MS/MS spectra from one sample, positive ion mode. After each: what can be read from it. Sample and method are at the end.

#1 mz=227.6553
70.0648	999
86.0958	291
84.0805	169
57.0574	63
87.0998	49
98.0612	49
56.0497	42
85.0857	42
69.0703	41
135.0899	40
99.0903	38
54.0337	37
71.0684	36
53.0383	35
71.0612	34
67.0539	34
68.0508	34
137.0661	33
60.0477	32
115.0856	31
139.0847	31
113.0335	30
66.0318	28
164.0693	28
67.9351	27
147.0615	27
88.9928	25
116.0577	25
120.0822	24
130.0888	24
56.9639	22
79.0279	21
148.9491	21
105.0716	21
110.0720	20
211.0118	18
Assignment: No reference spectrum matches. No formula scored well. It comes off at 3.9 min.

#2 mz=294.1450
120.0809	999	C8H10N+
147.0772	529	C5H11N2O3+
130.0500	318	C5H8NO3+
84.0460	304
103.0548	281	C8H7+
77.0382	240	C6H5+
70.0641	157
101.0704	126	C4H9N2O+
84.0828	105
93.0690	99	C7H9+
116.0694	99
130.0614	81	C4H8N3O2+
81.9594	79
120.0537	79
137.0787	79
56.0494	77	C3H6N+
165.1046	77
249.1204	77
118.0687	74
208.9801	74
216.1375	68
110.0726	66
86.0692	64
258.1554	60
78.0402	58
136.0372	58
242.0762	54
248.0876	54
151.0707	50	C4H11N2O4+
122.0262	45
100.0736	39
270.1556	39
147.0473	31
Assignment: [M+H]+ of C14H19N3O4; a weak lead is Phe-Gln, NC(=O)CCC(NC(=O)C(N)Cc1ccccc1)C(=O)O or something close to it. Estimated probability 0.69. It comes off at 3.8 min.
Candidates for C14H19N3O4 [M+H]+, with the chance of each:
Phe-Gln, NC(=O)CCC(NC(=O)C(N)Cc1ccccc1)C(=O)O, p=69%
not listed, p=31%

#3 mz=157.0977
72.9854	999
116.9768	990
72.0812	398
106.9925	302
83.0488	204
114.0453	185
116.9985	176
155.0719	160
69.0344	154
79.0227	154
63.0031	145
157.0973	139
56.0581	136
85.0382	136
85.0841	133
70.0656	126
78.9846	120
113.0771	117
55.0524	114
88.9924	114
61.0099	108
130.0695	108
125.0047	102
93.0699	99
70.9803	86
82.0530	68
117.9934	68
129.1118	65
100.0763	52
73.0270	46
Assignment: Best ion formula, uncertain: C7H13N2O2+. Possibly formed in the source. Some main peaks are unassigned, so the spectrum may be mixed. It comes off at 3.9 min.

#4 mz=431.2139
70.0645	999	C4H8N+
332.1460	364	C13H22N3O7+ loss of C5H9NO
72.0804	294	C4H10N+
120.0824	124
169.1356	118
86.0956	105	C5H12N+
185.0934	97
71.0680	94
60.0427	86
56.0491	84	C3H6N+
215.1408	81
84.0801	78	C5H10N+
332.1653	75
217.0825	72	C8H13N2O5+
245.1113	67
117.0749	57
197.1286	56	C10H17N2O2+
302.1693	55
319.1206	55
103.0546	53	C8H7+
166.0502	53	C8H8NO3+
88.0414	51
167.0821	50	C8H11N2O2+
55.0545	47	C4H7+
84.0444	47	C4H6NO+
333.1500	47
203.1037	45	C8H15N2O4+
246.1094	44	C9H16N3O5+
213.0845	42
138.0034	41	C2H4NO6+
147.1126	41	C6H15N2O2+
158.0099	41
235.1009	41
106.0498	40
166.0971	40
181.0941	40
Assignment: Likely formula C18H30N4O8 ([M+H]+, ion C18H31N4O8+). A better scan would help confirm this. Estimated probability 0.93. It comes off at 3.9 min.
Candidates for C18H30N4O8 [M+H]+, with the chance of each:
CC(C)C(N)C(=O)N1CCCC1C(=O)NC(CO)C(=O)NC(CCC(=O)O)C(=O)O (in silico), p=18%
not listed, p=82%

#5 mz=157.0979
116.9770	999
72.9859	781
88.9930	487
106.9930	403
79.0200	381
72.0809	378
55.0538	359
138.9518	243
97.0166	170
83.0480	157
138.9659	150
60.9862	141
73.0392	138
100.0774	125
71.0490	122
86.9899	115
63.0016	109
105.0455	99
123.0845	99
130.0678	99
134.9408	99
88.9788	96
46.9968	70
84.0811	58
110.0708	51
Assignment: Best ion formula, uncertain: C7H13N2O2+. Possibly formed in the source. Some main peaks are unassigned, so the spectrum may be mixed. It comes off at 3.9 min.

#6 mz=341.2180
70.0648	999	C4H8N+
244.1670	193
56.0497	152	C3H6N+
72.0805	120	C4H10N+
87.0572	111
213.0863	108
91.0599	105
115.0851	105
84.0812	100	C5H10N+
130.0879	91
146.9702	91
244.1291	88	C10H18N3O4+ loss of C6H11N
99.0915	82	C5H11N2+
167.0812	79	C8H11N2O2+
195.1103	79
250.1012	79
309.0865	76
166.0867	70	C9H12NO2+
120.0848	64
126.0564	64
166.0093	59
84.0441	56	C4H6NO+
205.0809	56
136.0762	44	C8H10NO+
209.0999	44
Assignment: Likely formula C16H28N4O4 ([M+H]+, ion C16H29N4O4+). Estimated probability 0.80. It comes off at 3.8 min.

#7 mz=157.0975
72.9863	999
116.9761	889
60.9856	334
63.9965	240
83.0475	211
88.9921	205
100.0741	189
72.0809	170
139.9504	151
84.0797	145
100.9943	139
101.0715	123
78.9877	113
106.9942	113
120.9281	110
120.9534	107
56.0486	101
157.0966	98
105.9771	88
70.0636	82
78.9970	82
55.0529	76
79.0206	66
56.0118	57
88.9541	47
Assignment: Best ion formula, uncertain: C7H13N2O2+. Possibly formed in the source. Some main peaks are unassigned, so the spectrum may be mixed. It comes off at 3.9 min.

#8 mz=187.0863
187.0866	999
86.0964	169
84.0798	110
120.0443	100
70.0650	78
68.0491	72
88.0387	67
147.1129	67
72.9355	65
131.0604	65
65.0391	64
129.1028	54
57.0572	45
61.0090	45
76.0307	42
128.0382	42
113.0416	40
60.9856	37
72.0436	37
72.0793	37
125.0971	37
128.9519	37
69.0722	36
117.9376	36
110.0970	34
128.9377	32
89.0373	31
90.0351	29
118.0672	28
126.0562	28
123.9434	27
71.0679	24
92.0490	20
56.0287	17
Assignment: Best ion formula, uncertain: C11H11N2O+. A better scan would help confirm this. It comes off at 3.9 min.

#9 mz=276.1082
138.0557	999	C7H8NO2+
144.0654	479	C6H10NO3+
98.0596	460	C5H8NO+
53.0390	356	C4H5+
173.1273	315
96.0437	255	C5H6NO+
126.0544	222	C6H8NO2+
84.0431	211
109.0288	211	C6H5O2+
55.0167	164
217.0833	153
86.0955	148
95.0246	140
185.0383	137
60.0444	129	C2H6NO+
124.0413	129
187.1101	115
69.0330	112	C4H5O+
129.1033	112
116.0712	107	C5H10NO2+
168.0651	107	C8H10NO3+
98.0313	104
110.0575	101
214.0503	101
169.0688	90
136.0752	85	C8H10NO+
168.0269	79
172.0955	79
127.0530	77
67.9785	68
97.0532	68
153.0780	66
209.1037	63
186.0735	55
70.0634	47
53.0612	44
Assignment: Best ion formula, uncertain: C11H18NO7+. Estimated probability 0.87. It comes off at 3.9 min.
Candidates, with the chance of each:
N-Acetylmuramic Acid, CC(=O)NC1C(O)OC(CO)C(O)C1OC(C)C(=O)O as [M+H-H2O]+, p=36%
C=CC(=O)OC(C(C=O)NC(C)=O)C(O)C(O)CO as [M+H]+, p=8%
C=CC(=O)C(=O)C(NC(C)=O)C(O)C(O)C(O)CO as [M+H]+, p=3%
not listed, p=53%

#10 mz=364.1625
120.0812	999	C8H10N+
166.0873	454	C9H12NO2+
70.0646	267	C4H8N+
156.0776	205	C6H10N3O2+
110.0719	189	C5H8N3+
103.0548	159	C8H7+
199.1091	134
121.0834	99
84.0440	88	C4H6NO+
181.0976	86	C9H13N2O2+
167.0893	77
235.1176	47
364.1609	43	C16H22N5O5+ precursor
83.0600	38
93.0702	38
138.0528	35
79.0537	34
182.1015	32
105.0465	29
93.0442	25
77.0392	23
229.1544	23
149.0581	21
200.1118	21
191.0838	20
131.0517	19
95.0597	18
101.0729	15
111.0596	15
153.1035	15
56.0481	15
221.0851	15
249.8705	15
109.8703	14
74.0056	13
84.0809	13
Assignment: Best ion formula, uncertain: C16H22N5O5+. A better scan would help confirm this. Estimated probability 0.82. It comes off at 3.8 min.
Candidates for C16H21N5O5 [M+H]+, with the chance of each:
O=C1CCC(C(=O)N2CCCC2C(=O)NC(Cc2cnc[nH]2)C(=O)O)N1 (in silico), p=7%
C=C(NC(C)=O)C(=O)N1CCCC1C(=O)NC(Cc1cnc[nH]1)C(=O)O (in silico), p=5%
not listed, p=88%

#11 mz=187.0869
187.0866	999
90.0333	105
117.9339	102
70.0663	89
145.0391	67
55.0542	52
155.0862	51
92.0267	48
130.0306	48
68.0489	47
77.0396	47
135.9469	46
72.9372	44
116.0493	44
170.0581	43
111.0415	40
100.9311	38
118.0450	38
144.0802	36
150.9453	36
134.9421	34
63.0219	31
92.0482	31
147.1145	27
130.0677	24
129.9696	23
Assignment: Best ion formula, uncertain: C11H11N2O+. It comes off at 3.9 min.

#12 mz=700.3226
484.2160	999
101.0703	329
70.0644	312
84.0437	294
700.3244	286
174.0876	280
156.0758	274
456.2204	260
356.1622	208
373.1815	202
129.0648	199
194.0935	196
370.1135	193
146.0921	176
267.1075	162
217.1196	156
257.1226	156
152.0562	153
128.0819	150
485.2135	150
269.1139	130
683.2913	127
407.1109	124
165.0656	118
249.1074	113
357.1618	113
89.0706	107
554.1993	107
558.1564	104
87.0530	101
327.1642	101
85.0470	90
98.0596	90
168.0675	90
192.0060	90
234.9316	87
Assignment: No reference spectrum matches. No formula scored well. By mass alone: 174.0876 C6H12N3O3+, 146.0921 C5H12N3O2+, 128.0819 C5H10N3O+, 89.0706 C3H9N2O+. It comes off at 3.9 min.

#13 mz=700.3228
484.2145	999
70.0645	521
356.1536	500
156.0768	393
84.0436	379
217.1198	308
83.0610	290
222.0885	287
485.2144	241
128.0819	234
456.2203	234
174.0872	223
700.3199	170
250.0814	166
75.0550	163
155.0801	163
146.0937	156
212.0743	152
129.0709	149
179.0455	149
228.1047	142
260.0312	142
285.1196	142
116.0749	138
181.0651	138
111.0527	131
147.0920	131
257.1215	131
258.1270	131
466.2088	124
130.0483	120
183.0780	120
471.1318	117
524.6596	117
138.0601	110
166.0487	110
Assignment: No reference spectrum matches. No formula scored well. By mass alone: 174.0872 C6H12N3O3+, 156.0768 C6H10N3O2+, 147.0920 C9H11N2+, 128.0819 C5H10N3O+, 83.0610 C4H7N2+, 75.0550 C2H7N2O+. It comes off at 3.9 min.

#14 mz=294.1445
120.0807	999	C8H10N+
147.0763	591	C5H11N2O3+
103.0554	456
130.0506	219	C5H8NO3+
84.0821	139
84.0454	135	C4H6NO+
120.0538	113
121.0840	106
117.0763	92
70.0316	83
91.0522	83
184.9995	71
86.0962	69	C5H12N+
181.0250	69	C7H5N2O4+
116.0680	66
128.9999	64
71.0674	61
149.0625	61
231.0992	57
70.0645	55	C4H8N+
139.1210	55
166.0901	52
223.0887	50
237.1128	50	C13H17O4+ loss of CH3N3
77.0374	49
110.0694	45
148.0791	43
64.0172	42
265.1748	42
153.0682	38
112.0536	29
131.0503	29
147.8877	26
Assignment: Likely Phe-Gln, NC(=O)CCC(NC(=O)C(N)Cc1ccccc1)C(=O)O or a close isomer (C14H19N3O4, [M+H]+). A better scan would help confirm this. Estimated probability 0.76. It comes off at 3.8 min.
Candidates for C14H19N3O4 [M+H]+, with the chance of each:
Phe-Gln, NC(=O)CCC(NC(=O)C(N)Cc1ccccc1)C(=O)O, p=47%
NC(=O)C(Cc1ccccc1)NC(=O)CCC(N)C(=O)O, p=3%
not listed, p=50%

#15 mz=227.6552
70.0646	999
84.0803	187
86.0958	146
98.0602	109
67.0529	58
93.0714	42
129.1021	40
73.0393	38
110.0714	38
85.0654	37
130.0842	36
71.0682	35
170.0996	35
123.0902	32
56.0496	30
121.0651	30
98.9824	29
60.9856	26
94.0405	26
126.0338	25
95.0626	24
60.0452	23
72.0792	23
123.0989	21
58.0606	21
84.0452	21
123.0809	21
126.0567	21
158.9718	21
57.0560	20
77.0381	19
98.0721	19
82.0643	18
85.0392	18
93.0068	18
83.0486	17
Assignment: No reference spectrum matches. No formula scored well. It comes off at 3.9 min.

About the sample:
Species: Pseudomonas aeruginosa
Mass spectrometer: timsTOF Pro
Study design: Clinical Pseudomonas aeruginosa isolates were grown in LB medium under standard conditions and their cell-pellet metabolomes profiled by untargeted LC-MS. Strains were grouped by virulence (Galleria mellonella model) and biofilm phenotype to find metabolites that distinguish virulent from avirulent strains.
Run details: material: bacterial cell pellet; extract: methanol; medium: LB medium; time: grown to OD600 about 2; strain: isolate Psae1837; method: reversed-phase C18 LC-MS, ESI positive, timsTOF Pro
Data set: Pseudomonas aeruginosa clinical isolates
